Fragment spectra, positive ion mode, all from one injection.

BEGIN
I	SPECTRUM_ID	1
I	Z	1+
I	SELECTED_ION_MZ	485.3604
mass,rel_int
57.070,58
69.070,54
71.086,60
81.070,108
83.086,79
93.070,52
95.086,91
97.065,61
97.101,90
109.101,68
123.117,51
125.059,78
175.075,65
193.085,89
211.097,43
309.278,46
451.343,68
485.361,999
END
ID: Likely formula C29H50O4 ([M+Na]+, ion C29H50NaO4+). This ion alone may not settle the call. It comes off at 5.5 min.
Fragment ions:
  57.070 C4H9+
  69.070 C5H9+
  71.086 C5H11+
  81.070 C6H9+
  83.086 C6H11+
  93.070 C7H9+
  95.086 C7H11+
  97.065 C6H9O+
  97.101 C7H13+
  109.101 C8H13+
  123.117 C9H15+
  125.059 C7H9O2+
  175.075 C11H11O2+
  193.085 C11H13O3+
  211.097 C11H15O4+
  485.361 C29H50NaO4+ (precursor)

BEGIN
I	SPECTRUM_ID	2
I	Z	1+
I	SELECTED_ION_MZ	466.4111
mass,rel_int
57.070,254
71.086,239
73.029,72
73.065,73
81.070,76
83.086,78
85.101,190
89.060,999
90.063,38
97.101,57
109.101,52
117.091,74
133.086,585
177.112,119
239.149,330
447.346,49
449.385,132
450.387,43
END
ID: [M+NH4]+ of C25H52O6; a weak lead is CCCCCCCCCCCCCCCOCCOCCOCCOCCOCCO or something close to it. Likely class: Organooxygen compounds. It comes off at 5.4 min.
Ranked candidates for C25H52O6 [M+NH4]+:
  54% CCCCCCCCCCCCCCCOCCOCCOCCOCCOCCO
  46% not listed
Fragment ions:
  57.070 C4H9+
  71.086 C5H11+
  73.029 C3H5O2+
  73.065 C4H9O+
  81.070 C6H9+
  83.086 C6H11+
  85.101 C6H13+
  97.101 C7H13+
  109.101 C8H13+
  117.091 C6H13O2+
  239.149 C10H23O6+
  449.385 C25H53O6+

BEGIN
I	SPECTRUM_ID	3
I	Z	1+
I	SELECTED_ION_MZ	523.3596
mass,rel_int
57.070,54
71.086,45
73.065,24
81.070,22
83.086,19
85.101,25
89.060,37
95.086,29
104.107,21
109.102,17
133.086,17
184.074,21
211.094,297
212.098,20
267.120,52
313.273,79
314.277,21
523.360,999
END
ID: Tentative composition C28H52NaO7+. It comes off at 5.3 min.
Fragment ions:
  57.070 C4H9+
  71.086 C5H11+
  73.065 C4H9O+
  81.070 C6H9+
  83.086 C6H11+
  85.101 C6H13+
  95.086 C7H11+
  109.102 C8H13+
  211.094 C9H16NaO4+
  267.120 C12H20NaO5+
  313.273 C19H37O3+
  523.360 C28H52NaO7+ (precursor)

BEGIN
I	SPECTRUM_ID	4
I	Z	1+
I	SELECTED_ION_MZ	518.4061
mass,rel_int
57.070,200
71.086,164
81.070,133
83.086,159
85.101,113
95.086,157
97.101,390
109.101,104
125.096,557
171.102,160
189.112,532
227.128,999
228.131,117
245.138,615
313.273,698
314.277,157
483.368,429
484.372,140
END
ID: Tentative composition C28H56NO7+. It comes off at 5.3 min.
Fragment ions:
  57.070 C4H9+
  71.086 C5H11+
  81.070 C6H9+
  83.086 C6H11+
  85.101 C6H13+
  95.086 C7H11+
  97.101 C7H13+
  109.101 C8H13+
  125.096 C8H13O+
  171.102 C9H15O3+
  189.112 C9H17O4+
  227.128 C12H19O4+
  245.138 C12H21O5+
  313.273 C19H37O3+
  483.368 C28H51O6+

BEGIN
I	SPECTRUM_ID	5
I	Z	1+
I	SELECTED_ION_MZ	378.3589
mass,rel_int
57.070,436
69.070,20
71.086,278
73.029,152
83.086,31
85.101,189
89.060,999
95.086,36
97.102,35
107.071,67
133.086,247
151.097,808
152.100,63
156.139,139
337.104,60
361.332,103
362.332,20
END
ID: [M+NH4]+ of C21H44O4; a weak lead is 2-[2-(2-pentadecoxyethoxy)ethoxy]ethanol, CCCCCCCCCCCCCCCOCCOCCOCCO or something close to it. Likely class: Organooxygen compounds. It comes off at 5.4 min.
Ranked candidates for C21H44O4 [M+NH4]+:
  70% 2-[2-(2-pentadecoxyethoxy)ethoxy]ethanol, CCCCCCCCCCCCCCCOCCOCCOCCO
  30% not listed
Fragment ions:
  57.070 C4H9+
  71.086 C5H11+
  73.029 C3H5O2+
  85.101 C6H13+
  107.071 C4H11O3+
  151.097 C6H15O4+
  156.139 C9H18NO+
  361.332 C21H45O4+

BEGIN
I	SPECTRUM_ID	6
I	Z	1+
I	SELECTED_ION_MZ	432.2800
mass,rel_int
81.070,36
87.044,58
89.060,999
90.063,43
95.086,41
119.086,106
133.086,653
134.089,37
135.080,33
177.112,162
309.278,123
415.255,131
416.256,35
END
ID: Likely Nonaethylene glycol, OCCOCCOCCOCCOCCOCCOCCOCCOCCO (C18H38O10, [M+NH4]+). Likely class: Organooxygen compounds. It comes off at 5.4 min.
Ranked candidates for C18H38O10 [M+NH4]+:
  85% Nonaethylene glycol, OCCOCCOCCOCCOCCOCCOCCOCCOCCO
  15% not listed
Fragment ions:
  87.044 C4H7O2+
  89.060 C4H9O2+ (*CCOCCO)
  95.086 C7H11+
  119.086 C9H11+
  133.086 C6H13O3+ (*CCOCCOCCO)
  177.112 C8H17O4+ (*CCOCCOCCOCCO)
  415.255 C18H39O10+

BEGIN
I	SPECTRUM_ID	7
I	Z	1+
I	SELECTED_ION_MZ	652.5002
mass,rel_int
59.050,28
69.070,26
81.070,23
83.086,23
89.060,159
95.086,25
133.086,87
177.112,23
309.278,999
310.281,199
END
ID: [M+NH4]+ of C34H66O10; a weak lead is CCCCCCCCC=CCCCCCCCC(=O)OCCOCCOCCOCCOCCOCCOCCOCCO or something close to it. Likely class: Fatty Acyls. It comes off at 5.3 min.
Ranked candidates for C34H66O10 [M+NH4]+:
  59% CCCCCCCCC=CCCCCCCCC(=O)OCCOCCOCCOCCOCCOCCOCCOCCO
  41% not listed
Fragment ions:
  309.278 C20H37O2+

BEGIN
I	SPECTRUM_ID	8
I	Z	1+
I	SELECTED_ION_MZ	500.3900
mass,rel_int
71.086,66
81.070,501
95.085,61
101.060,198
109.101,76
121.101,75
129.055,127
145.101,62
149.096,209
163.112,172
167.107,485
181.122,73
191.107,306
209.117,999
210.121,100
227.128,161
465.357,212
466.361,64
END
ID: Small ions: 145.101 C11H13+, 121.101 C9H13+, 109.101 C8H13+, 95.085 C7H11+, 81.070 C6H9+, 71.086 C5H11+. No confident formula. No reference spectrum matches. It comes off at 5.5 min.

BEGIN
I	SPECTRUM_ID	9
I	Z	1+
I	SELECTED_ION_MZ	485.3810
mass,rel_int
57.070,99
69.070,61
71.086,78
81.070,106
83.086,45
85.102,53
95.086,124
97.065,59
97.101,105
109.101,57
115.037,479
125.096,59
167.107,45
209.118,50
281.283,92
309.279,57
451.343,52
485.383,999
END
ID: Tentative composition C26H54NaO6+. This ion alone may not settle the call. It comes off at 5.4 min.
Fragment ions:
  57.070 C4H9+
  69.070 C5H9+
  71.086 C5H11+
  81.070 C6H9+
  83.086 C6H11+
  85.102 C6H13+
  95.086 C7H11+
  97.065 C6H9O+
  97.101 C7H13+
  109.101 C8H13+
  115.037 C3H8NaO3+
  125.096 C8H13O+
  167.107 C10H15O2+
  281.283 C19H37O+
  485.383 C26H54NaO6+ (precursor)

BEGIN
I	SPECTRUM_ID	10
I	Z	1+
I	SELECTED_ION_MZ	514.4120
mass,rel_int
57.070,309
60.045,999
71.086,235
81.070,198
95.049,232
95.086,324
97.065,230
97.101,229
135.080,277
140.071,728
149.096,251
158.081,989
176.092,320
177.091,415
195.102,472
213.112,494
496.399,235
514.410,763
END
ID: The ion is C29H56NO6+. This scan alone may not settle the call. It comes off at 5.5 min.
Fragment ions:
  57.070 C4H9+
  71.086 C5H11+
  81.070 C6H9+
  95.049 C6H7O+
  95.086 C7H11+
  97.065 C6H9O+
  97.101 C7H13+
  135.080 C9H11O+
  149.096 C10H13O+
  158.081 C7H12NO3+
  176.092 C7H14NO4+
  177.091 C11H13O2+
  195.102 C11H15O3+
  213.112 C11H17O4+
  496.399 C29H54NO5+
  514.410 C29H56NO6+ (precursor)

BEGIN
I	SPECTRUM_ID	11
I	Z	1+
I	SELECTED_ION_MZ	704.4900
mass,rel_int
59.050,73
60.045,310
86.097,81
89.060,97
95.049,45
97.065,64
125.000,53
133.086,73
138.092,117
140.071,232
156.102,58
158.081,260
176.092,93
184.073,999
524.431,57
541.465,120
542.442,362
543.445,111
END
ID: Small ions: 89.060 C4H9O2+, 86.097 C5H12N+, 60.045 C2H6NO+, 59.050 C3H7O+. Ranked ion formulas (unconfirmed): C37H71NO9P+ (100% of fragment height); C44H66NO6+ (97% of fragment height). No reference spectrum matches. It comes off at 5.5 min.

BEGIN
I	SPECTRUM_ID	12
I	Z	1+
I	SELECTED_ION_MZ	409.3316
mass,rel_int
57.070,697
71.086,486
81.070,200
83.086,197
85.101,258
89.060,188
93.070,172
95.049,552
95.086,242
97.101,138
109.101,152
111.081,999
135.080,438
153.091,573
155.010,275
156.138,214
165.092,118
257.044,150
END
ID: The ion is C25H45O4+. This scan alone may not settle the call. It comes off at 5.4 min.
Fragment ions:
  57.070 C4H9+
  71.086 C5H11+
  81.070 C6H9+
  83.086 C6H11+
  85.101 C6H13+
  93.070 C7H9+
  95.049 C6H7O+
  95.086 C7H11+
  97.101 C7H13+
  109.101 C8H13+
  111.081 C7H11O+
  135.080 C9H11O+
  153.091 C9H13O2+
  165.092 C10H13O2+

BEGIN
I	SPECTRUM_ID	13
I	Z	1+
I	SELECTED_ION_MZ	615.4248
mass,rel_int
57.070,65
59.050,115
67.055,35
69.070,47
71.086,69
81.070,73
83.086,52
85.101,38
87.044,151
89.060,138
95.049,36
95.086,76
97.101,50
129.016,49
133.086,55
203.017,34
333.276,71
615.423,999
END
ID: Likely formula C35H60O7 ([M+Na]+, ion C35H60NaO7+). This scan alone may not settle the call. It comes off at 5.4 min.
Fragment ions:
  57.070 C4H9+
  59.050 C3H7O+
  67.055 C5H7+
  69.070 C5H9+
  71.086 C5H11+
  81.070 C6H9+
  83.086 C6H11+
  85.101 C6H13+
  87.044 C4H7O2+
  95.049 C6H7O+
  95.086 C7H11+
  97.101 C7H13+
  129.016 C3H6NaO4+
  203.017 C5H8NaO7+
  333.276 C20H38NaO2+
  615.423 C35H60NaO7+ (precursor)

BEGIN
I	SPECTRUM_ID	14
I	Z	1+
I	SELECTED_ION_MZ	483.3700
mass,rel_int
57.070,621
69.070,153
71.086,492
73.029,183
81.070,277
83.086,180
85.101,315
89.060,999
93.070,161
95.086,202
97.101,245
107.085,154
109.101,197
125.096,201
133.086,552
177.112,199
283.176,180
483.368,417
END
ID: Ranked ion formulas (unconfirmed): C28H51O6+ (96% of fragment height). The first would be C28H50O6 as [M+H]+. If C28H51O6+: main product ions: 125.096 C8H13O+, 109.101 C8H13+, 107.085 C8H11+, 97.101 C7H13+, 95.086 C7H11+, 93.070 C7H9+, 85.101 C6H13+, 83.086 C6H11+, 81.070 C6H9+, 73.029 C3H5O2+, 71.086 C5H11+, 69.070 C5H9+, 57.070 C4H9+. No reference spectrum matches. It comes off at 5.4 min.

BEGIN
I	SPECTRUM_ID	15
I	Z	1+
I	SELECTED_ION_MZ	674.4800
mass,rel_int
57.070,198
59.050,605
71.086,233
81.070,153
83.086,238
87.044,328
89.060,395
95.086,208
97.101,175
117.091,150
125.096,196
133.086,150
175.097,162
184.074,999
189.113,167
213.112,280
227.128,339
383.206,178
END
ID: Small ions: 97.101 C7H13+, 95.086 C7H11+, 89.060 C4H9O2+, 87.044 C4H7O2+, 83.086 C6H11+, 81.070 C6H9+, 71.086 C5H11+, 59.050 C3H7O+, 57.070 C4H9+. Ranked ion formulas (unconfirmed): C36H69NO8P+ (100% of fragment height). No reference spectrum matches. It comes off at 5.5 min.

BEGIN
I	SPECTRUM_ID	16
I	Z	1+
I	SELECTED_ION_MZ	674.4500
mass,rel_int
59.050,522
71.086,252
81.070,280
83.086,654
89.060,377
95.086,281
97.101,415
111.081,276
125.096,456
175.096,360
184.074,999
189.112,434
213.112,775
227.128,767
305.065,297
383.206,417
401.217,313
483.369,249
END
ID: Small ions: 97.101 C7H13+, 95.086 C7H11+, 89.060 C4H9O2+, 83.086 C6H11+, 81.070 C6H9+, 71.086 C5H11+, 59.050 C3H7O+. No confident formula. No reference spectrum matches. It comes off at 5.5 min.

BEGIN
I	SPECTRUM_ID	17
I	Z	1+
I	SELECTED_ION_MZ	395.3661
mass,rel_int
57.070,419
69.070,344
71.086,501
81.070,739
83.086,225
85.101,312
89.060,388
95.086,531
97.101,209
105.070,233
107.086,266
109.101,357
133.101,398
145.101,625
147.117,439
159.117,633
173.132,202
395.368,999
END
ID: Likely formula C29H50O2 ([M+H-2H2O]+, ion C29H47+). Likely class: Steroids and steroid derivatives. It comes off at 5.4 min.
Fragment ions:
  57.070 C4H9+
  69.070 C5H9+
  71.086 C5H11+
  81.070 C6H9+
  83.086 C6H11+
  85.101 C6H13+
  95.086 C7H11+
  97.101 C7H13+
  105.070 C8H9+
  107.086 C8H11+
  109.101 C8H13+
  133.101 C10H13+
  145.101 C11H13+
  147.117 C11H15+
  159.117 C12H15+
  173.132 C13H17+
  395.368 C29H47+ (precursor)

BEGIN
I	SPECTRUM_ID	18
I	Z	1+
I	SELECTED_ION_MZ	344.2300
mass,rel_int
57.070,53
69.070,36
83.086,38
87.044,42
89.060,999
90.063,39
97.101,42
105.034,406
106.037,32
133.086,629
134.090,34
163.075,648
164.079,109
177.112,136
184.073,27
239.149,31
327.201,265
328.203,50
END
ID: Likely heptaethylene glycol, OCCOCCOCCOCCOCCOCCOCCO (C14H30O8, [M+NH4]+). Likely class: Organooxygen compounds. It comes off at 5.3 min.
Ranked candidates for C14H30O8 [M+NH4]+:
  88% heptaethylene glycol, OCCOCCOCCOCCOCCOCCOCCO
  12% not listed
Fragment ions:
  57.070 C4H9+
  87.044 C4H7O2+
  89.060 C4H9O2+ (*CCOCCO)
  97.101 C7H13+
  105.034 C7H5O+
  133.086 C6H13O3+ (*CCOCCOCCO)
  163.075 C10H11O2+
  177.112 C8H17O4+ (*CCOCCOCCOCCO)
  327.201 C14H31O8+

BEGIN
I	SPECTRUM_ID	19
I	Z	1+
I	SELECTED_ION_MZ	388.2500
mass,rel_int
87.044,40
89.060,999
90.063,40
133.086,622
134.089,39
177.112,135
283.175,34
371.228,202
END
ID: Small ions: 89.060 C4H9O2+. Ranked ion formulas (unconfirmed): C20H38NO4S+ (89% of fragment height). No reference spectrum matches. It comes off at 5.4 min.

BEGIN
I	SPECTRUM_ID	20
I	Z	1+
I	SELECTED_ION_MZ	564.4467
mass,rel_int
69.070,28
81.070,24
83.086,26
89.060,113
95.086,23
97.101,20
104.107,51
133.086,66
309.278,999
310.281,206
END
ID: [M+NH4]+ of C30H58O8; a weak lead is CCCCCCCCC=CCCCCCCCC(=O)OCCOCCOCCOCCOCCOCCO or something close to it. Likely class: Fatty Acyls. It comes off at 5.4 min.
Ranked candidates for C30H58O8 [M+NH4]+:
  68% CCCCCCCCC=CCCCCCCCC(=O)OCCOCCOCCOCCOCCOCCO
  32% not listed
Fragment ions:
  309.278 C20H37O2+

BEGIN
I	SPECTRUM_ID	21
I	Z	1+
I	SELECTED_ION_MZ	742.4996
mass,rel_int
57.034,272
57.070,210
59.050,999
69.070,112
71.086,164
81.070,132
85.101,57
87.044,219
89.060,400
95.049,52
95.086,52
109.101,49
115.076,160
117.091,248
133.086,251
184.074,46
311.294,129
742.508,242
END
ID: Small ions: 95.086 C7H11+, 89.060 C4H9O2+, 87.044 C4H7O2+, 85.101 C6H13+, 81.070 C6H9+, 71.086 C5H11+, 69.070 C5H9+, 59.050 C3H7O+, 57.070 C4H9+, 57.034 C3H5O+. Ranked ion formulas (unconfirmed): C40H73NO9P+ (95% of fragment height). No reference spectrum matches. It comes off at 5.5 min.

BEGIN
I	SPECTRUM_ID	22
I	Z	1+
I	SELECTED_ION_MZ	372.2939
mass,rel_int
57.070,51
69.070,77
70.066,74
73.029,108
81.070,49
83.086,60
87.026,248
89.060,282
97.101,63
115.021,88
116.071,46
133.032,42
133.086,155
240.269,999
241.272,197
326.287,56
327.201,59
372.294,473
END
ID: Likely formula C21H41NO2S ([M+H]+, ion C21H42NO2S+). Likely class: Carboxylic acids and derivatives. This scan alone may not settle the call. It comes off at 5.4 min.
Ranked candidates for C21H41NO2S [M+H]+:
  16% CCCCCCCCCCCCCCCCCC1NC(C(=O)O)CS1 (in silico)
  84% not listed
Fragment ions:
  57.070 C4H9+
  69.070 C5H9+
  70.066 C4H8N+
  73.029 C3H5O2+
  81.070 C6H9+
  83.086 C6H11+
  87.026 C4H7S+
  97.101 C7H13+
  115.021 C5H7OS+
  116.071 C5H10NO2+
  133.032 C5H9O2S+
  240.269 C16H34N+
  326.287 C20H40NS+
  372.294 C21H42NO2S+ (precursor)

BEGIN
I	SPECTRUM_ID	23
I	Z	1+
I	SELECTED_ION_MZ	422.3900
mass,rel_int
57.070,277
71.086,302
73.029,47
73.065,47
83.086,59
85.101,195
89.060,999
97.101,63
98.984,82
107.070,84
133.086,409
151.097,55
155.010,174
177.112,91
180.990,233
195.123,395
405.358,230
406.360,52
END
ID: Small ions: 107.070 C4H11O3+, 97.101 C7H13+, 89.060 C4H9O2+, 85.101 C6H13+, 83.086 C6H11+, 71.086 C5H11+, 57.070 C4H9+. No confident formula. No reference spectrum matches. It comes off at 5.4 min.

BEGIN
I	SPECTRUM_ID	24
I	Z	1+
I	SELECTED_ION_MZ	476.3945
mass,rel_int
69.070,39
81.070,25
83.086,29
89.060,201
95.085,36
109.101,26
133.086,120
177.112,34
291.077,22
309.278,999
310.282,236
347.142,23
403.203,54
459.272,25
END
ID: The ion is C26H54NO6+. Much of the strong signal is not assigned to this ion. It comes off at 5.4 min.

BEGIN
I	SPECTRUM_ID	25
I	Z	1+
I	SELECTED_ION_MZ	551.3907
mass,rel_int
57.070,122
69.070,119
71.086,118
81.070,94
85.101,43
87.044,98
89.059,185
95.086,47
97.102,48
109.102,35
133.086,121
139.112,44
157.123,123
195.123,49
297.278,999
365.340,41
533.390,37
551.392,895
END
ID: Small ions: 89.059 C4H9O2+, 87.044 C4H7O2+, 81.070 C6H9+, 71.086 C5H11+, 69.070 C5H9+, 57.070 C4H9+. Ranked ion formulas (unconfirmed): C32H55O7+ (97% of fragment height). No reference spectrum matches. It comes off at 5.4 min.

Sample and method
Species: Homo sapiens
Instrument: Q Exactive
Extract: ethanol-water (9:1)
Time: day 3
Method: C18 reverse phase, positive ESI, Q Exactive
Material: feces
Repository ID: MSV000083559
